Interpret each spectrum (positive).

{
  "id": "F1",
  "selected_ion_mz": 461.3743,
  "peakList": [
  {"mz": 213.1608, "height": 1292},
  {"mz": 337.2527, "height": 1740},
  {"mz": 408.3235, "height": 5635, "label": "C28H42NO+ (2 H2O + NH3 lost)"},
  {"mz": 409.3298, "height": 1401},
  {"mz": 425.3500, "height": 10000, "label": "C28H45N2O+ (2 H2O lost)"},
  {"mz": 426.3532, "height": 4158},
  {"mz": 427.3574, "height": 1118},
  {"mz": 443.3600, "height": 4773, "label": "C28H47N2O2+ (H2O lost)"},
  {"mz": 444.3640, "height": 2876},
  {"mz": 461.3714, "height": 5811, "label": "precursor"}
]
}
Ion C28H49N2O3+, likely [M+H]+ of C28H48N2O3; structure open. Class: Steroids and steroid derivatives. (p = 0.71). Elutes at 5.3 min.
Structure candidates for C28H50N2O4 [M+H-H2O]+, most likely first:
- Putrescine-CA, CC(CCC(=O)NCCCCN)C1CCC2C3C(O)CC4CC(O)CCC4(C)C3CC(O)C12C 0.15
- other 0.85

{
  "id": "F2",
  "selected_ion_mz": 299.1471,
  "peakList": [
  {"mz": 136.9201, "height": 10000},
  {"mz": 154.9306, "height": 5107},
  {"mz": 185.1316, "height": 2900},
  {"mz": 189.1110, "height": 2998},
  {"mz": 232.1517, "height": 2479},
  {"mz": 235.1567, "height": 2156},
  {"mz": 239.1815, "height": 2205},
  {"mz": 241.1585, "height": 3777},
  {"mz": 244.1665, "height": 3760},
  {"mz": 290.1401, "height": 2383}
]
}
No confident formula. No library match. Elutes at 5.3 min.

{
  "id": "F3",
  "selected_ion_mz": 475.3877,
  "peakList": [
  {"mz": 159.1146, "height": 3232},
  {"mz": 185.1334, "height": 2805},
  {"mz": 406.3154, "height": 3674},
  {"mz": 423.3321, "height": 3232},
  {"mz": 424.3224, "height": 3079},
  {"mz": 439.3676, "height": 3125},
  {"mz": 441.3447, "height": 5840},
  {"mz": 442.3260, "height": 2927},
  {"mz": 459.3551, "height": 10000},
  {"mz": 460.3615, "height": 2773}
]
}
Mass differences fit 2 H2O to 439.3676. Candidate ion formulas, none certain: C29H51N2O3+ 0.86. Top candidate: [M+H]+ of C29H50N2O3. Under C29H51N2O3+: peaks explained: 459.3551 C28H47N2O3+, 441.3447 C28H45N2O2+, 439.3676 C29H47N2O+, 423.3321 C28H43N2O+. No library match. Elutes at 5.4 min.

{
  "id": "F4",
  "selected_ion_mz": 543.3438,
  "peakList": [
  {"mz": 394.3081, "height": 801, "label": "C27H40NO+ (CH11NO5S lost)"},
  {"mz": 410.3395, "height": 3479},
  {"mz": 411.3392, "height": 1687, "label": "C24H47N2OS+ (C4H4O5 lost)"},
  {"mz": 412.3164, "height": 950},
  {"mz": 427.3661, "height": 10000},
  {"mz": 428.3677, "height": 3774},
  {"mz": 429.3606, "height": 894},
  {"mz": 445.3796, "height": 657, "label": "C28H49N2O2+ (H2O4S lost)"},
  {"mz": 447.3599, "height": 1515},
  {"mz": 543.3433, "height": 2727, "label": "precursor"}
]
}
Best ion formula, uncertain: C28H51N2O6S+. This scan alone may not settle the call. (p = 0.75). Elutes at 5.4 min.

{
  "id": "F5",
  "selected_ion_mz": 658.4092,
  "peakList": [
  {"mz": 362.1219, "height": 623},
  {"mz": 515.2942, "height": 623},
  {"mz": 542.4274, "height": 1091},
  {"mz": 560.4412, "height": 7021, "label": "C33H58N3O4+ (H2O4S lost)"},
  {"mz": 561.4457, "height": 2397},
  {"mz": 562.4461, "height": 745},
  {"mz": 578.4487, "height": 10000, "label": "C33H60N3O5+ (SO3 lost)"},
  {"mz": 579.4537, "height": 3025},
  {"mz": 580.4556, "height": 852},
  {"mz": 625.2640, "height": 693}
]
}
Best ion formula, uncertain: C33H60N3O8S+. (p = 0.61). Elutes at 5.4 min.
Structure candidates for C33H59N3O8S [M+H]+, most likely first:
- CC(=O)NCCCCNCCCNC(=O)CCC(C)C1CCC2C3C(O)CC4CC(OS(=O)(=O)O)CCC4(C)C3CC(O)C12C (in silico) 0.08
- CC(=O)NCCCNCCCCNC(=O)CCC(C)C1CCC2C3C(O)CC4CC(OS(=O)(=O)O)CCC4(C)C3CC(O)C12C (in silico) 0.04
- CC(=O)NCCCCNCCCNC(=O)CCC(C)C1CCC2C3C(OS(=O)(=O)O)CC4CC(O)CCC4(C)C3CC(O)C12C (in silico) 0.03
- other 0.85

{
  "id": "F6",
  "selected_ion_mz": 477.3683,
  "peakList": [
  {"mz": 171.1557, "height": 1318},
  {"mz": 335.2303, "height": 1364, "label": "C19H31N2O3+ (C9H18O lost)"},
  {"mz": 406.3105, "height": 1251, "label": "C28H40NO+ (H9NO3 lost)"},
  {"mz": 407.3131, "height": 1378, "label": "C25H43O4+ (C3H6N2 lost)"},
  {"mz": 423.3347, "height": 1266, "label": "C28H43N2O+ (3 H2O lost)"},
  {"mz": 441.3456, "height": 2793, "label": "C28H45N2O2+ (2 H2O lost)"},
  {"mz": 443.3573, "height": 1715},
  {"mz": 459.3570, "height": 3850, "label": "C28H47N2O3+ (H2O lost)"},
  {"mz": 460.3540, "height": 2015},
  {"mz": 477.3654, "height": 10000, "label": "precursor"}
]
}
Best ion formula, uncertain: C28H49N2O4+. (p = 0.55). Elutes at 5.4 min.

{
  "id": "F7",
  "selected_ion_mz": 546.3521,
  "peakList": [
  {"mz": 156.0760, "height": 10000, "label": "C6H10N3O2+"},
  {"mz": 427.3694, "height": 2292, "label": "C28H47N2O+ (C2HNO5 lost)"},
  {"mz": 428.3693, "height": 2145},
  {"mz": 492.3204, "height": 4426, "label": "C30H42N3O3+ (3 H2O lost)"},
  {"mz": 493.3155, "height": 1488, "label": "C26H43N3O6+•"},
  {"mz": 510.3275, "height": 2810, "label": "C30H44N3O4+ (2 H2O lost)"},
  {"mz": 511.3340, "height": 2329},
  {"mz": 528.3405, "height": 2781, "label": "C30H46N3O5+ (H2O lost)"},
  {"mz": 529.3524, "height": 2744, "label": "C30H47N3O5+•"},
  {"mz": 546.3528, "height": 7124, "label": "precursor"}
]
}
Likely His-CA, CC(CCC(=O)NC(Cc1cnc[nH]1)C(=O)O)C1CCC2C3C(O)CC4CC(O)CCC4(C)C3CC(O)C12C or a close isomer (C30H47N3O6, [M+H]+). Class: Steroids and steroid derivatives. (p = 0.83). Elutes at 5.5 min.
Structure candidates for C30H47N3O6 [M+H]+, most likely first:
- His-CA, CC(CCC(=O)NC(Cc1cnc[nH]1)C(=O)O)C1CCC2C3C(O)CC4CC(O)CCC4(C)C3CC(O)C12C 0.32
- CC(CCC(=O)c1ncc(CC(N)C(=O)O)[nH]1)C1CCC2C3C(O)CC4CC(O)CCC4(C)C3CC(O)C12C 0.07
- other 0.61

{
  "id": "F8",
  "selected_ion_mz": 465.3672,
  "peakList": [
  {"mz": 394.3112, "height": 5347, "label": "C27H40NO+ (H9NO3 lost)"},
  {"mz": 395.3119, "height": 2734, "label": "C24H43O4+ (C3H6N2 lost)"},
  {"mz": 412.3182, "height": 10000, "label": "C27H42NO2+ (2 H2O + NH3 lost)"},
  {"mz": 413.3250, "height": 3489, "label": "C27H43NO2+•"},
  {"mz": 429.3459, "height": 7793, "label": "C27H45N2O2+ (2 H2O lost)"},
  {"mz": 430.3331, "height": 6934, "label": "C27H44NO3+ (H2O + NH3 lost)"},
  {"mz": 447.3606, "height": 4492},
  {"mz": 448.3446, "height": 3547},
  {"mz": 463.3866, "height": 3567},
  {"mz": 465.3688, "height": 7202, "label": "precursor"}
]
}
Likely 1,3-diaminopropane-CA, CC(CCC(=O)NCCCN)C1CCC2C3C(O)CC4CC(O)CCC4(C)C3CC(O)C12C or a close isomer (C27H48N2O4, [M+H]+). Class: Steroids and steroid derivatives. (p = 0.90). Elutes at 5.5 min.
Structure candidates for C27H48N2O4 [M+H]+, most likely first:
- 1,3-diaminopropane-CA, CC(CCC(=O)NCCCN)C1CCC2C3C(O)CC4CC(O)CCC4(C)C3CC(O)C12C 0.35
- CC(CCC(=O)NCCCN)C1CCC2C3C(O)C(O)C4CC(O)CCC4(C)C3CCC12C (in silico) 0.03
- other 0.62

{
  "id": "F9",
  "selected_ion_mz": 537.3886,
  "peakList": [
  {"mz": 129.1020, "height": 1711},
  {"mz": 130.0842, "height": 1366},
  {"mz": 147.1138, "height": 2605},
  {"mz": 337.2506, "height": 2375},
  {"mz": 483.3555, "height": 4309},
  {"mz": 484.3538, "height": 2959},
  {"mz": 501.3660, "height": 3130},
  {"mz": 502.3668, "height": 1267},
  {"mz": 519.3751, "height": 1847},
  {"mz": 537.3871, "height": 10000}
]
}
[M+H]+ of C30H52N2O6; best candidate, uncertain: Lys-CA, CC(CCC(=O)NC(CCCCN)C(=O)O)C1CCC2C3C(O)CC4CC(O)CCC4(C)C3CC(O)C12C. Elutes at 5.5 min.

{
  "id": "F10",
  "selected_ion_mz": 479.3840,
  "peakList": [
  {"mz": 337.2514, "height": 699},
  {"mz": 408.3245, "height": 2100, "label": "C28H42NO+ (H9NO3 lost)"},
  {"mz": 409.3285, "height": 697},
  {"mz": 425.3521, "height": 3684, "label": "C28H45N2O+ (3 H2O lost)"},
  {"mz": 426.3423, "height": 2144},
  {"mz": 443.3623, "height": 10000, "label": "C28H47N2O2+ (2 H2O lost)"},
  {"mz": 444.3634, "height": 3721},
  {"mz": 461.3718, "height": 4170, "label": "C28H49N2O3+ (H2O lost)"},
  {"mz": 462.3733, "height": 1287},
  {"mz": 479.3834, "height": 8750, "label": "precursor"}
]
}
Likely Putrescine-CA, CC(CCC(=O)NCCCCN)C1CCC2C3C(O)CC4CC(O)CCC4(C)C3CC(O)C12C or a close isomer (C28H50N2O4, [M+H]+). (p = 0.87). Elutes at 5.5 min.
Structure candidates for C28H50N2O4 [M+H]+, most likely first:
- Putrescine-CA, CC(CCC(=O)NCCCCN)C1CCC2C3C(O)CC4CC(O)CCC4(C)C3CC(O)C12C 0.47
- CC(CCC(=O)NCCCCN)C1CCC2C3C(O)C(O)C4CC(O)CCC4(C)C3CCC12C (in silico) 0.03
- other 0.50

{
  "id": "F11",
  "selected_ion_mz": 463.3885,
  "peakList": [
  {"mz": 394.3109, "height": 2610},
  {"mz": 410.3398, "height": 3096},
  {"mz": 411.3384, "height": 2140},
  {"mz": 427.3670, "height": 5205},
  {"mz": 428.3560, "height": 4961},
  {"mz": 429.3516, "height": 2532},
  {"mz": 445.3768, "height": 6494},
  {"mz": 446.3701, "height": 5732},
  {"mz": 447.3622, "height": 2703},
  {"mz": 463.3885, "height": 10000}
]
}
Ion C28H51N2O3+, likely [M+H]+ of C28H50N2O3; structure open. Elutes at 5.6 min.

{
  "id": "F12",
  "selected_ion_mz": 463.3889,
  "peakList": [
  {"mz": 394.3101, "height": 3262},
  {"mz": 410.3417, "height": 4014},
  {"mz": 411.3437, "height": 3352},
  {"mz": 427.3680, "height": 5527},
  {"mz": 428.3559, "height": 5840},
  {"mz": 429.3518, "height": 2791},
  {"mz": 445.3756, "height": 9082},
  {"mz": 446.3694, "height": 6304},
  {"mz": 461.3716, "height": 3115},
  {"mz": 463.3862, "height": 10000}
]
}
Ion C28H51N2O3+, likely [M+H]+ of C28H50N2O3; structure open. Elutes at 5.6 min.

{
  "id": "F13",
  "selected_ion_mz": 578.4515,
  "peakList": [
  {"mz": 188.1739, "height": 498, "label": "C9H22N3O+"},
  {"mz": 412.3165, "height": 528, "label": "C22H42N3O4+ (C11H18O lost)"},
  {"mz": 507.3923, "height": 476, "label": "C33H51N2O2+ (H9NO3 lost)"},
  {"mz": 524.4214, "height": 1059, "label": "C33H54N3O2+ (3 H2O lost)"},
  {"mz": 525.4242, "height": 712, "label": "C30H57N2O5+ (C3H3N lost)"},
  {"mz": 542.4308, "height": 1904, "label": "C33H56N3O3+ (2 H2O lost)"},
  {"mz": 543.4274, "height": 539},
  {"mz": 560.4376, "height": 1517, "label": "C33H58N3O4+ (H2O lost)"},
  {"mz": 561.4406, "height": 718},
  {"mz": 578.4518, "height": 10000, "label": "precursor"}
]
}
Best ion formula, uncertain: C33H60N3O5+. (p = 0.57). Elutes at 5.6 min.

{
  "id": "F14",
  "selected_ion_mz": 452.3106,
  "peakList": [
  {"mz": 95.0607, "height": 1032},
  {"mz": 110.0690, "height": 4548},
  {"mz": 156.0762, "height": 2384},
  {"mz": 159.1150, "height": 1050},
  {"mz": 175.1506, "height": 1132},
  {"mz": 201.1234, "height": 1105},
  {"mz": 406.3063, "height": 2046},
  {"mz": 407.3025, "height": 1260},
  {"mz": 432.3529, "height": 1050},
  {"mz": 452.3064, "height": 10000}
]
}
Ion formula C24H42N3O5+; adduct and structure open. This scan alone may not settle the call. Elutes at 5.6 min.

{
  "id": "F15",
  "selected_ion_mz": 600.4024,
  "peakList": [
  {"mz": 414.3303, "height": 461, "label": "C22H44N3O4+ (C9H14O2S lost)"},
  {"mz": 485.4038, "height": 1125},
  {"mz": 486.4169, "height": 610, "label": "C28H56NO5+ (C3H2N2OS lost)"},
  {"mz": 502.4347, "height": 10000, "label": "C31H56N3O2+ (H2O4S lost)"},
  {"mz": 503.4368, "height": 4016},
  {"mz": 504.4375, "height": 793},
  {"mz": 520.4434, "height": 5112, "label": "C31H58N3O3+ (SO3 lost)"},
  {"mz": 521.4481, "height": 2544},
  {"mz": 522.4459, "height": 657},
  {"mz": 577.3071, "height": 453}
]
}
Best ion formula, uncertain: C31H58N3O6S+. Class: Steroids and steroid derivatives. (p = 0.55). Elutes at 5.7 min.

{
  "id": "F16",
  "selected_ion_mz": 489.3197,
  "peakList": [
  {"mz": 133.1012, "height": 4739, "label": "C10H13+"},
  {"mz": 145.1001, "height": 7144, "label": "C11H13+"},
  {"mz": 159.1135, "height": 10000},
  {"mz": 161.1314, "height": 6152, "label": "C12H17+"},
  {"mz": 173.1306, "height": 9863, "label": "C13H17+"},
  {"mz": 175.1474, "height": 5747, "label": "C13H19+"},
  {"mz": 185.1334, "height": 5527},
  {"mz": 187.1478, "height": 6152, "label": "C14H19+"},
  {"mz": 201.1598, "height": 4958},
  {"mz": 215.1398, "height": 6050}
]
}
Best ion formula, uncertain: C29H45O6+. (p = 0.53). Elutes at 5.7 min.

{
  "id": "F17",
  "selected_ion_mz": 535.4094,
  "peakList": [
  {"mz": 128.1048, "height": 2817},
  {"mz": 145.1332, "height": 10000, "label": "C7H17N2O+"},
  {"mz": 337.2485, "height": 1381, "label": "C19H33N2O3+ (C12H22O2 lost)"},
  {"mz": 481.3826, "height": 1357},
  {"mz": 499.3884, "height": 7046, "label": "C31H51N2O3+ (2 H2O lost)"},
  {"mz": 500.3868, "height": 2651},
  {"mz": 517.3950, "height": 2651, "label": "C31H53N2O4+ (H2O lost)"},
  {"mz": 532.3625, "height": 1973},
  {"mz": 533.3640, "height": 2517},
  {"mz": 535.4030, "height": 3337, "label": "precursor"}
]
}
Ion C31H55N2O5+, likely [M+H]+ of C31H54N2O5; structure open. (p = 0.79). Elutes at 5.8 min.
Structure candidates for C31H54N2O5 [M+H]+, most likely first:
- CC(=O)NCCCCCNC(=O)CCC(C)C1CCC2C3C(O)C(O)C4CC(O)CCC4(C)C3CCC12C (in silico) 0.13
- CC(CCC(=O)NCCCN1CCOCC1)C1CCC2C3C(O)CC4CC(O)CCC4(C)C3CC(O)C12C 0.04
- other 0.83

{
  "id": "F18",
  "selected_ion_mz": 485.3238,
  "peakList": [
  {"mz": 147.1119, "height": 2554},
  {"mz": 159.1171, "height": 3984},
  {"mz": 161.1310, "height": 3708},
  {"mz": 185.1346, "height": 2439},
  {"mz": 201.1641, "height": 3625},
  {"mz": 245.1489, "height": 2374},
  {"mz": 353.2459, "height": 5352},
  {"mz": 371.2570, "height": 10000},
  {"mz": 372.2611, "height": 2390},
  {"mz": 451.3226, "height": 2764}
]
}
Best ion formula, uncertain: C30H45O5+. Elutes at 5.9 min.

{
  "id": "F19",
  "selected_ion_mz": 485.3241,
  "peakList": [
  {"mz": 105.0674, "height": 1606},
  {"mz": 135.0797, "height": 1387, "label": "C9H11O+"},
  {"mz": 145.0997, "height": 1650, "label": "C11H13+"},
  {"mz": 157.1006, "height": 1398, "label": "C12H13+"},
  {"mz": 159.1150, "height": 1387, "label": "C12H15+"},
  {"mz": 201.1667, "height": 1298},
  {"mz": 353.2446, "height": 4509, "label": "C24H33O2+ (C6H12O3 lost)"},
  {"mz": 371.2575, "height": 10000, "label": "C24H35O3+ (C6H10O2 lost)"},
  {"mz": 372.2509, "height": 2366},
  {"mz": 482.8444, "height": 1420}
]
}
Best ion formula, uncertain: C30H45O5+. (p = 0.84). Elutes at 5.9 min.

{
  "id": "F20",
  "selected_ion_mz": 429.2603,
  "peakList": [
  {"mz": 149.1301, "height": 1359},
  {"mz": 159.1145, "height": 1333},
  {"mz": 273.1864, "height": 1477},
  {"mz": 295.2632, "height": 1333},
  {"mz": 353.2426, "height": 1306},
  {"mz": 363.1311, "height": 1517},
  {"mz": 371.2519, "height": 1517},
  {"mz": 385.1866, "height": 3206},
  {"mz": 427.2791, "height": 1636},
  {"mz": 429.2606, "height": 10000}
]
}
Ion formula C24H38NaO5+; adduct and structure open. This ion alone may not settle the call. Elutes at 5.9 min.

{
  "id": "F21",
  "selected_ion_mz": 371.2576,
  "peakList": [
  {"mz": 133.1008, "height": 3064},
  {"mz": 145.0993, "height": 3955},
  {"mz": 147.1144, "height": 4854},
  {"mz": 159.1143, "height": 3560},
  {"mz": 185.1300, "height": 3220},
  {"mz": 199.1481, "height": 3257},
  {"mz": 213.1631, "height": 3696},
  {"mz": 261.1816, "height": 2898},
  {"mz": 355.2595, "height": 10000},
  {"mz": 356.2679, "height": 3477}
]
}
Ion formula C24H35O3+; adduct and structure open. May be an in-source fragment. Some main peaks are unassigned, so the spectrum may be mixed. Elutes at 5.9 min.

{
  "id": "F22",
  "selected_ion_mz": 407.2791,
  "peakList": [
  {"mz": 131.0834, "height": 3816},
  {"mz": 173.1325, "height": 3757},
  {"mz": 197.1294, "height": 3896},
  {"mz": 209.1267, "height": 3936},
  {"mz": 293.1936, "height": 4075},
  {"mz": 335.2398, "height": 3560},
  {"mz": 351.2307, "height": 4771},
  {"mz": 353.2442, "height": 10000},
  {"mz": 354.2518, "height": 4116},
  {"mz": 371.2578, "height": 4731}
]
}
Ion formula C24H39O5+; adduct and structure open. Elutes at 6.0 min.

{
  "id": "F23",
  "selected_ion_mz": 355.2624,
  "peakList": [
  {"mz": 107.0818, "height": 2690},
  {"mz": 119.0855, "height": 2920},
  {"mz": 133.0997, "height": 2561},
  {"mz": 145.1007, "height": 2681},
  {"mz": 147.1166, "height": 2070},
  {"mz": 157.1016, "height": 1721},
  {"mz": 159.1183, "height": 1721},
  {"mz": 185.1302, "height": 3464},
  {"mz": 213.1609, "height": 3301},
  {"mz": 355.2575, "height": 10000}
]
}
Small ions: 157.1016 C12H13+, 147.1166 C11H15+, 145.1007 C11H13+, 119.0855 C9H11+. No confident formula. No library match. Elutes at 6.0 min.

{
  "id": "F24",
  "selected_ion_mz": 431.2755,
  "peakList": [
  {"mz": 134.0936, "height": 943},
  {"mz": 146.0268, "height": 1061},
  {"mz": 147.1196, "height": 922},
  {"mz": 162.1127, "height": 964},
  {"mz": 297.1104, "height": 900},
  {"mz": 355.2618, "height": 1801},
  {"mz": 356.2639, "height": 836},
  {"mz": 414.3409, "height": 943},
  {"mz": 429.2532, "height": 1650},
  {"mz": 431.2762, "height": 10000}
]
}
Ion formula C24H40NaO5+; adduct and structure open. This scan alone may not settle the call. Elutes at 6.0 min.

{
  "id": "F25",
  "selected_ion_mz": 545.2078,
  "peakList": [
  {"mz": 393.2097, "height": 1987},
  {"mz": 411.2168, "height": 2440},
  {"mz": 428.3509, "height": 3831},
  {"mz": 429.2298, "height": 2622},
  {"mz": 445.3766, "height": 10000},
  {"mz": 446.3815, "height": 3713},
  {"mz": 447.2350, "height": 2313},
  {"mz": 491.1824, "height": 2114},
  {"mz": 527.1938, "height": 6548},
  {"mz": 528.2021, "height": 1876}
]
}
Mass differences fit H2O to 527.1938. No confident formula. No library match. Elutes at 6.1 min.

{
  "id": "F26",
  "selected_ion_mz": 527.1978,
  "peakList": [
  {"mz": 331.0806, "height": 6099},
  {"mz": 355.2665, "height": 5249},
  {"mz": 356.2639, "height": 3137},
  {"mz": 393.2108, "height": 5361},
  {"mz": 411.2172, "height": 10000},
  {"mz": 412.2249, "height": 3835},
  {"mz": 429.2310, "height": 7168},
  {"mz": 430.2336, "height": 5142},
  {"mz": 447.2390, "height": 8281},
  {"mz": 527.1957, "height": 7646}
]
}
Mass differences fit SO3 to 447.2390. No confident formula. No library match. Elutes at 6.1 min.

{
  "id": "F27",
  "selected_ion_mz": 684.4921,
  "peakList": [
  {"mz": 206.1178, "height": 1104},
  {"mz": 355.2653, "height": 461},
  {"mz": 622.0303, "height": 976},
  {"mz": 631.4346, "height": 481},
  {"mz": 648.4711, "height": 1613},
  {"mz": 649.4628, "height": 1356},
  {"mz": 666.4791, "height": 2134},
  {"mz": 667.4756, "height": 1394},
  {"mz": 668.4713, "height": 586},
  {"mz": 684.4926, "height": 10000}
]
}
Best ion formula, uncertain: C40H66N3O6+. Elutes at 6.1 min.

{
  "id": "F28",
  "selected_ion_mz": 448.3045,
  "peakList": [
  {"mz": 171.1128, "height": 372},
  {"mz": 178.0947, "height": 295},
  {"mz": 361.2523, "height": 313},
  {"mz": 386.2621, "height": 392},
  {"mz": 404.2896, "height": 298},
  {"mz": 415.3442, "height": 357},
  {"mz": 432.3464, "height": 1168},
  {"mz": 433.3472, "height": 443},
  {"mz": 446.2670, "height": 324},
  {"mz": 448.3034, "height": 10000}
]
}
Best ion formula, uncertain: C26H42NO5+. This scan alone may not settle the call. Elutes at 6.1 min.

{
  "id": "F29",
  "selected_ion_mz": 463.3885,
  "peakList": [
  {"mz": 159.1147, "height": 928},
  {"mz": 410.3412, "height": 2100, "label": "C28H44NO+ (2 H2O + NH3 lost)"},
  {"mz": 426.3436, "height": 822},
  {"mz": 427.3670, "height": 2189, "label": "C28H47N2O+ (2 H2O lost)"},
  {"mz": 428.3497, "height": 3787, "label": "C28H46NO2+ (H2O + NH3 lost)"},
  {"mz": 429.3577, "height": 1329, "label": "C28H47NO2+•"},
  {"mz": 445.3778, "height": 9404, "label": "C28H49N2O2+ (H2O lost)"},
  {"mz": 446.3685, "height": 5513},
  {"mz": 447.3690, "height": 1298},
  {"mz": 463.3878, "height": 10000, "label": "precursor"}
]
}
Ion formula C28H51N2O3+; adduct and structure open. This scan alone may not settle the call. (p = 0.97). Elutes at 6.2 min.

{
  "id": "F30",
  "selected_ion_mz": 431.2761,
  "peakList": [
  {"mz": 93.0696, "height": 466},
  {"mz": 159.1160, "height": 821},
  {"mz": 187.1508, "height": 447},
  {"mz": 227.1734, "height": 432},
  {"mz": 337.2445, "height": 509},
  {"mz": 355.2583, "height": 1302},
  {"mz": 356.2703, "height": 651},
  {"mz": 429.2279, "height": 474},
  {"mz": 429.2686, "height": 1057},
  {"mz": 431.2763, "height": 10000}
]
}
Ion formula C24H40NaO5+; adduct and structure open. Elutes at 6.2 min.

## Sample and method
Organism: Mus musculus
Instrument: maXis
Preparation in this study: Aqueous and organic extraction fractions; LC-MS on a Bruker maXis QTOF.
Extract: aqueous
Material: stool
Title: Mouse dataset
